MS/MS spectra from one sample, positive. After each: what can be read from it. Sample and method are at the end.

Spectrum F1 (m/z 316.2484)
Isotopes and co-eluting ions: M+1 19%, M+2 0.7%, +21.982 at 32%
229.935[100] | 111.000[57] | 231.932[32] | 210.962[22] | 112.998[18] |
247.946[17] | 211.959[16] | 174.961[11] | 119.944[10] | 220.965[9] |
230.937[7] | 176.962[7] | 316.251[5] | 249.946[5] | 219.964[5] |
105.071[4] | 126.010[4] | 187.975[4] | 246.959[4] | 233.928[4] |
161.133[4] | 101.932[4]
Best ion formula, uncertain: C17H34NO4+. Much of the strong signal is not assigned to this ion. RT 412 s. Energy setting: 15.

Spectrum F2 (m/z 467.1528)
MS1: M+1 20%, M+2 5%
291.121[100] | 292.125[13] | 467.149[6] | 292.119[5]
Best ion formula, uncertain: C20H28NaO11+. RT 421 s. Energy setting: 15.
Peaks: 291.121: C14H20NaO5+; 467.149: precursor

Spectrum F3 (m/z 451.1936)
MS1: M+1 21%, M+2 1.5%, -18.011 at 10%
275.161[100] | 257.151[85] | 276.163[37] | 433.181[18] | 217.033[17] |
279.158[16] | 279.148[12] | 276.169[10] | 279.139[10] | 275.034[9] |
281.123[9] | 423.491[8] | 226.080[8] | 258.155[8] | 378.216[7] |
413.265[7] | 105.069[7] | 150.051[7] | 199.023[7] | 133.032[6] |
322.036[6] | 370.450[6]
Best ion formula, uncertain: C21H32NaO9+. RT 400 s. Energy setting: 15.
Peaks: 105.069: C8H9+; 199.023: C8H7O6+; 257.151: C15H22NaO2+; 275.161: C15H24NaO3+; 279.139: C19H19O2+; 281.123: C11H21O8+; 433.181: C21H30NaO8+ loss of H2O

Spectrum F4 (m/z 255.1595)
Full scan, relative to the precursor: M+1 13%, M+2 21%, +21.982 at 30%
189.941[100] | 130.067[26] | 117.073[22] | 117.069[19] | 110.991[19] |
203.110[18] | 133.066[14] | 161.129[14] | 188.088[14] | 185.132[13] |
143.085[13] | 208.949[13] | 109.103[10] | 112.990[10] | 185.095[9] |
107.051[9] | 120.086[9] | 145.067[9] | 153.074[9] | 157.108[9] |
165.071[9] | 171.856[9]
Best ion formula, uncertain: C14H23O4+. May be an in-source fragment. Much of the strong signal is not assigned to this ion. RT 404 s. Energy setting: 15.

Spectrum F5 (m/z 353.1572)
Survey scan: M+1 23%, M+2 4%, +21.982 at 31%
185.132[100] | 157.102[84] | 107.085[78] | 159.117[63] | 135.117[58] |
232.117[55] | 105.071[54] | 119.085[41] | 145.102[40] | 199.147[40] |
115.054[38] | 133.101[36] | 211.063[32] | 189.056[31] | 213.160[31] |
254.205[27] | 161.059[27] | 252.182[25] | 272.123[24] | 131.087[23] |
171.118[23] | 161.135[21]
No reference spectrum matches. No confident formula. Fragments with one fitting formula: 171.118 C13H15+, 159.117 C12H15+, 157.102 C12H13+, 145.102 C11H13+, 135.117 C10H15+, 133.101 C10H13+, 105.071 C8H9+. RT 401 s. Energy setting: 15.

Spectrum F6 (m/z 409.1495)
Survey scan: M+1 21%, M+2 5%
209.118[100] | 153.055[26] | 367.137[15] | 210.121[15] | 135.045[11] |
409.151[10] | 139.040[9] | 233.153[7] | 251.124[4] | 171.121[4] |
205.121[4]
Best ion formula, uncertain: C20H25O9+. This ion alone may not settle the call. RT 424 s. Energy setting: 15.
Peaks: 135.045: C8H7O2+; 139.040: C7H7O3+; 153.055: C8H9O3+; 209.118: C12H17O3+; 233.153: C15H21O2+; 367.137: C18H23O8+ loss of C2H2O; 409.151: precursor

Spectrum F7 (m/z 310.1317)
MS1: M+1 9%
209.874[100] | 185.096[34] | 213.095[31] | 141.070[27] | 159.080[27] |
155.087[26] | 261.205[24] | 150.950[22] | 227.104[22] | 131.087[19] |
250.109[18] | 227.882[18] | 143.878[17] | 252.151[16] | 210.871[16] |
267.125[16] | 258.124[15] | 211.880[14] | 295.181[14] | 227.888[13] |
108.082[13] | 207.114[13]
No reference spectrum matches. No confident formula. Precursor loses HNCO to 267.125, C2H4O2 to 250.109. Fragments with one fitting formula: 155.087 C12H11+, 141.070 C11H9+, 108.082 C7H10N+. RT 428 s. Energy setting: 15.

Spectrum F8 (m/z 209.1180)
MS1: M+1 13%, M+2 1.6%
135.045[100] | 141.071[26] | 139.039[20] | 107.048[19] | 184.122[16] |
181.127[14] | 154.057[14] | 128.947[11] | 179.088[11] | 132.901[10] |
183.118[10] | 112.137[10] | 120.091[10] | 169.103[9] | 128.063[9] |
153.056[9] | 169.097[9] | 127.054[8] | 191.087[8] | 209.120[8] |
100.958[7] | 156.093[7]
Best ion formula, uncertain: C12H17O3+. RT 421 s. Energy setting: 15.
Peaks: 107.048: C7H7O+; 127.054: C10H7+ loss of C2H10O3; 135.045: C8H7O2+ loss of C4H10O; 139.039: C7H7O3+ loss of C5H10; 141.071: C11H9+ loss of CH8O3; 153.056: C8H9O3+ loss of C4H8; 209.120: precursor

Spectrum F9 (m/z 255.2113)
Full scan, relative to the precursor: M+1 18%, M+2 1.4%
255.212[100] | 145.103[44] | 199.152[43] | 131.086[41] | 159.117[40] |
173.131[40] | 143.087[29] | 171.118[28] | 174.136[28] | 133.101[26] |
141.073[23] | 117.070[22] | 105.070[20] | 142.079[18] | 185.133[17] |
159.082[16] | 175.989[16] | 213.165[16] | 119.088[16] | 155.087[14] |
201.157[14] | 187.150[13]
Best ion formula, uncertain: C19H27+. This scan alone may not settle the call. RT 425 s. Energy setting: 15.

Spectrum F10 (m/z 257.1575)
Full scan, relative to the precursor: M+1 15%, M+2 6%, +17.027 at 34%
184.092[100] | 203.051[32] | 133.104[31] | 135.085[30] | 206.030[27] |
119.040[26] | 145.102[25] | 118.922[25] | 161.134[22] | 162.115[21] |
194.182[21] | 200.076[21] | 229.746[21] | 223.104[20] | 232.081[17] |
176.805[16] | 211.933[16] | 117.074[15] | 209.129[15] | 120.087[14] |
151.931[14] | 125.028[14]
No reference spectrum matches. No confident formula. RT 411 s. Energy setting: 15.

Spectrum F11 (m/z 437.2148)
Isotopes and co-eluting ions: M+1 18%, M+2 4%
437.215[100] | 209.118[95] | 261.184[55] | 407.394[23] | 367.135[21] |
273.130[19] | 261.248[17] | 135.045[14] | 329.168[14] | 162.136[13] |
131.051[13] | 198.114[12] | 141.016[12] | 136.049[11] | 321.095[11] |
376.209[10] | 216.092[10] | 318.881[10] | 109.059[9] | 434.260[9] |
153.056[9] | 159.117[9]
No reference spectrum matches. No confident formula. Precursor loses C6H8O6 to 261.184. Fragments with one fitting formula: 159.117 C12H15+. RT 424 s. Energy setting: 15.

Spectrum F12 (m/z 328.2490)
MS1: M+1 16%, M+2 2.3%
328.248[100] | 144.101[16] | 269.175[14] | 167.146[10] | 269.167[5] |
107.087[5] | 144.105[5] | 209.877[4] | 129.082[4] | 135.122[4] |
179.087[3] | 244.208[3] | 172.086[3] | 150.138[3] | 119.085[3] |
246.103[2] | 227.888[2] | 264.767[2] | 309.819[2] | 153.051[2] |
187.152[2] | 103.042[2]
Tentatively the lipid CAR 11:0;O (C18H35NO5, [M+H-H2O]+). RT 420 s. Energy setting: 15.

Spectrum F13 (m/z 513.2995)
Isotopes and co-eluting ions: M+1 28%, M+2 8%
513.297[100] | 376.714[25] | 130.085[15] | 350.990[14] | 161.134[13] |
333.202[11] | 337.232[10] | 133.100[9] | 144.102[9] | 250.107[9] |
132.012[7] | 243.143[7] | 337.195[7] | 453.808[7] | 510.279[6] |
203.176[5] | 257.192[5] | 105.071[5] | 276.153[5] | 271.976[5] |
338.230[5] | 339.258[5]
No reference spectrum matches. No confident formula. Fragments with one fitting formula: 161.134 C12H17+, 105.071 C8H9+. RT 403 s. Energy setting: 15.

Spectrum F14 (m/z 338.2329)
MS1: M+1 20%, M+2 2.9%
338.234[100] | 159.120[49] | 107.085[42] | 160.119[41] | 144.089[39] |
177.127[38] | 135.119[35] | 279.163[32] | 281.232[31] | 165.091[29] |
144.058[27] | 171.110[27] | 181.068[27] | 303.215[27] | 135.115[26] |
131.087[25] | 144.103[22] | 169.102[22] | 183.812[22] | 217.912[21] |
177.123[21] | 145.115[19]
Best ion formula, uncertain: C19H32NO4+. This scan alone may not settle the call. Much of the strong signal is not assigned to this ion. RT 403 s. Energy setting: 15.

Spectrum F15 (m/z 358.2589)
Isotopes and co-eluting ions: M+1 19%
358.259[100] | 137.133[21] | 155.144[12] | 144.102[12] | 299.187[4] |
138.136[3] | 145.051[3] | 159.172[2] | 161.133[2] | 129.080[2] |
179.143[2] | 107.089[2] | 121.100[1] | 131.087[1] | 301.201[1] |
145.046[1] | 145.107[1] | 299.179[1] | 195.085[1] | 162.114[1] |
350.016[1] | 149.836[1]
Ion C19H36NO5+, likely [M+H]+ of C19H35NO5; structure open. RT 406 s. Energy setting: 15.
Peaks: 121.100: C9H13+; 137.133: C10H17+; 144.102: C7H14NO2+; 145.051: C6H9O4+; 155.144: C10H19O+; 161.133: C12H17+; 162.114: C7H16NO3+; 179.143: C12H19O+; 299.187: C16H27O5+ loss of C3H9N; 301.201: C16H29O5+ loss of C3H7N; 358.259: precursor

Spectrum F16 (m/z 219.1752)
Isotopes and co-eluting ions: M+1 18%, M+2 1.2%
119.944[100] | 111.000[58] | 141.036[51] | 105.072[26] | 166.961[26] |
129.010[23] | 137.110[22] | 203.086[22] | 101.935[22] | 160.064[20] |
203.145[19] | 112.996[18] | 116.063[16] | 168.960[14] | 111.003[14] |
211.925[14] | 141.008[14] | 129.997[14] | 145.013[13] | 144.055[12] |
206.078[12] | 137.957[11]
Best ion formula, uncertain: C15H23O+. This scan alone may not settle the call. Much of the strong signal is not assigned to this ion. RT 413 s. Energy setting: 15.

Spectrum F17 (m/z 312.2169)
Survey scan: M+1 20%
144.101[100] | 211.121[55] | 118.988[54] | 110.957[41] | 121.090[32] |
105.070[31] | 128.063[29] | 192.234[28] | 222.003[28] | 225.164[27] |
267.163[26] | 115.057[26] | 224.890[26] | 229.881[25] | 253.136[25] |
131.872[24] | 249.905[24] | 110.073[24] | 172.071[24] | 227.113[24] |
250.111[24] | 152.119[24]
Best ion formula, uncertain: C17H30NO4+. Much of the strong signal is not assigned to this ion. RT 399 s. Energy setting: 15.

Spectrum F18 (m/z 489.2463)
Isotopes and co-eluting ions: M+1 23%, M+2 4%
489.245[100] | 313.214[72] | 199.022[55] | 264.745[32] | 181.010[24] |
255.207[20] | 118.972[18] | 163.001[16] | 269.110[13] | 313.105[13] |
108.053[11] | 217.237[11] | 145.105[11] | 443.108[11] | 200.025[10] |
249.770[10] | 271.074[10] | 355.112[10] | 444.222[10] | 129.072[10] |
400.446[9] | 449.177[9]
Best ion formula, uncertain: C25H38NaO8+. RT 423 s. Energy setting: 15.

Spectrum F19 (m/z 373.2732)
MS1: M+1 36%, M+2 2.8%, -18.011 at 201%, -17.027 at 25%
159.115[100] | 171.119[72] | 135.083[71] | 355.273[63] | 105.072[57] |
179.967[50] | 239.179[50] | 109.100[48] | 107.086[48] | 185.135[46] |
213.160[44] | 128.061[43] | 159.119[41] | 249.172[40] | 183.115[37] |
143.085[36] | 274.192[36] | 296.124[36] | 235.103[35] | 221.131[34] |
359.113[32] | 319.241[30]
Best ion formula, uncertain: C24H37O3+. Much of the strong signal is not assigned to this ion. RT 410 s. Energy setting: 15.

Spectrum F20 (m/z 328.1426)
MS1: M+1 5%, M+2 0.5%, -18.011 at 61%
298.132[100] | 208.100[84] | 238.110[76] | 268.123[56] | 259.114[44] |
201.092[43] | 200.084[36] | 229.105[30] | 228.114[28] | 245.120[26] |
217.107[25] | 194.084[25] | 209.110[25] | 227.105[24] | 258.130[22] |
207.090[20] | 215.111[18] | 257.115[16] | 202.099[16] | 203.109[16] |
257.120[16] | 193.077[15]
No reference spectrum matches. No confident formula. Precursor loses CH2O to 298.132, C2H4O2 to 268.123. RT 428 s. Energy setting: 15.

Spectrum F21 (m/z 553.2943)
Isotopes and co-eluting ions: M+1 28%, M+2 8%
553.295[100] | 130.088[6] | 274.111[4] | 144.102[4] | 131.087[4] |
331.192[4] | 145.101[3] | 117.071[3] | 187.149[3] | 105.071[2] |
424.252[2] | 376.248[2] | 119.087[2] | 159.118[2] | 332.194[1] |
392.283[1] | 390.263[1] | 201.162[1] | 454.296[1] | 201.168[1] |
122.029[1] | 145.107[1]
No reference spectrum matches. Candidate ion formulas, none certain: C28H45N2O7S+ 0.30; C31H41N2O7+ 0.11. Precursor loses C5H7NO3 to 424.252. Fragments with one fitting formula: 159.118 C12H15+, 131.087 C10H11+, 130.088 C6H12NO2+, 117.071 C9H9+, 105.071 C8H9+. RT 420 s. Energy setting: 15.

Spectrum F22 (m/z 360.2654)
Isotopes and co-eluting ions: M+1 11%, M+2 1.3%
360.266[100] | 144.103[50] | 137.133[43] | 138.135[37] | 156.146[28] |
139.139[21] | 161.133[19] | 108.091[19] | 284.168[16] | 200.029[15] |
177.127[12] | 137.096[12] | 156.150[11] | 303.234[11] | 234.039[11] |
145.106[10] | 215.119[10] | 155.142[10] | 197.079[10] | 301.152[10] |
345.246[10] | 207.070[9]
Best ion formula, uncertain: C19H36NO5+. The selected precursor is its M+2 isotope peak. RT 409 s. Energy setting: 15.

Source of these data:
MS platform: Waters SYNAPT G2-S
